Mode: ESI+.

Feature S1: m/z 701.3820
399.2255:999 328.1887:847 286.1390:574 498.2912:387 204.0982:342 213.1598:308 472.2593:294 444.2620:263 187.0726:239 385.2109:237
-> No confident match or formula. Retention time: 2.9 min.

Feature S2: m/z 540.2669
136.0770:999[C8H10NO+] 223.1081:768[C11H15N2O3+] 228.0987:458[C9H14N3O4+] 215.1412:318[C10H19N2O3+] 210.0875:224[C9H12N3O3+] 295.1672:201[C15H23N2O4+] 251.1051:195[C12H15N2O4+] 70.0659:162[C4H8N+] 224.1107:139 217.1173:131
-> Tentatively CCC(C)C(NC(=O)C(C)NC(=O)C(Cc1ccc(O)cc1)NC(=O)C(N)CO)C(=O)NC(CO)C(=O)O or a related isomer (C24H37N5O9, [M+H]+). Likely class: Polypeptides. Retention time: 3.0 min.

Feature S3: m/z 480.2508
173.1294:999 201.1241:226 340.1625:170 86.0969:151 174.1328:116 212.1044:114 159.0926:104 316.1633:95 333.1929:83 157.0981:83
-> Low-mass fragments fit 159.0926 C10H11N2+, 86.0969 C5H12N+. Possible markers: 86.0969 (leucine or isoleucine immonium). Retention time: 3.0 min.

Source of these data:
Species: Acinonyx jubatus
MS platform: maXis
Preparation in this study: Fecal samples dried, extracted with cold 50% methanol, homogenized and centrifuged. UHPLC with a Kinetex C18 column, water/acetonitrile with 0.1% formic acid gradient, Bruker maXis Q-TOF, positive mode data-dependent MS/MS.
Material: feces
Extract: 50% methanol
Treatment: diet transition phase 3
Method: C18 UHPLC, maXis Q-TOF, positive mode
Title: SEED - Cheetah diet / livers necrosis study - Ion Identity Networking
Keywords: cheetah, liver, diet, food, fecal
